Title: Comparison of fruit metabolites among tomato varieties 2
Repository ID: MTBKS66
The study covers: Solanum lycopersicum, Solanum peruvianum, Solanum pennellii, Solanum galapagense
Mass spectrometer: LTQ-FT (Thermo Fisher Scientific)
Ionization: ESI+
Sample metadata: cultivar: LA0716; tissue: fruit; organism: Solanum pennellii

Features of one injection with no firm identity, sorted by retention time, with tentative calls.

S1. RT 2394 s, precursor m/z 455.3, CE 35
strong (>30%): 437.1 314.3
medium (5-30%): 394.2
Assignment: Tentative composition C21H45NO7P+. The selected precursor is its M+1 isotope peak.

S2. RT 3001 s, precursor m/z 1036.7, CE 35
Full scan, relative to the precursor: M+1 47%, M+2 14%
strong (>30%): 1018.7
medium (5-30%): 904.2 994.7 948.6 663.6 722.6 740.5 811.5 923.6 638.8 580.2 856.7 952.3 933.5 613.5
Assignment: Ion C53H94N7O13+, likely [M+H]+ of C53H93N7O13; structure open. (p = 0.74).
Ranked candidates for C53H93N7O13 [M+H]+: Surfactin C, CC(C)CCCCCCCCCC1CC(O)=NC(CCC(=O)O)C(O)=NC(CC(C)C)C(O)=NC(CC(C)C)C(O)=NC(C(C)C)C(O)=NC(CC(=O)O)C(O)=NC(CC(C)C)C(O)=NC(CC(C)C)C(=O)O1 0.30; CCC(C)CCCCCCCCC1CC(O)=NC(CCC(=O)O)C(O)=NC(CC(C)C)C(O)=NC(CC(C)C)C(O)=NC(C(C)C)C(O)=NC(CC(=O)O)C(O)=NC(CC(C)C)C(O)=NC(CC(C)C)C(=O)O1 0.04; not listed 0.66

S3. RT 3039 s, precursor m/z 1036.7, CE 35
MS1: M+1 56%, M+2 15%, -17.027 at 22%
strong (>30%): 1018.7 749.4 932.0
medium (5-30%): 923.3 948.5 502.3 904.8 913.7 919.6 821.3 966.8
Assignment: Tentatively Surfactin C, CC(C)CCCCCCCCCC1CC(O)=NC(CCC(=O)O)C(O)=NC(CC(C)C)C(O)=NC(CC(C)C)C(O)=NC(C(C)C)C(O)=NC(CC(=O)O)C(O)=NC(CC(C)C)C(O)=NC(CC(C)C)C(=O)O1 or a related isomer (C53H93N7O13, [M+H]+). (p = 0.56).
Ranked candidates for C53H93N7O13 [M+H]+: Surfactin C, CC(C)CCCCCCCCCC1CC(O)=NC(CCC(=O)O)C(O)=NC(CC(C)C)C(O)=NC(CC(C)C)C(O)=NC(C(C)C)C(O)=NC(CC(=O)O)C(O)=NC(CC(C)C)C(O)=NC(CC(C)C)C(=O)O1 0.56; CCC(C)CCCCCCCCC1CC(O)=NC(CCC(=O)O)C(O)=NC(CC(C)C)C(O)=NC(CC(C)C)C(O)=NC(C(C)C)C(O)=NC(CC(=O)O)C(O)=NC(CC(C)C)C(O)=NC(CC(C)C)C(=O)O1 0.05; CCCCCCCCCCCCCCC1CC(O)=NC(CCC(=O)O)C(O)=NC(CC(C)C)C(O)=NC(CC(C)C)C(O)=NC(C)C(O)=NC(CC(=O)O)C(O)=NC(CC(C)C)C(O)=NC(CC(C)C)C(=O)O1 0.04; not listed 0.35

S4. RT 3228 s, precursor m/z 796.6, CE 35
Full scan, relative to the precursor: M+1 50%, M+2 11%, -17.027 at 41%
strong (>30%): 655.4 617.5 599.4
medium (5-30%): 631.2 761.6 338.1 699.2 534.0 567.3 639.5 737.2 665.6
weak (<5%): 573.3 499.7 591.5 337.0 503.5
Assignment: Tentatively the lipid HexCer 39:4;O4 (C45H81NO10, [M+H]+). (p = 0.54)
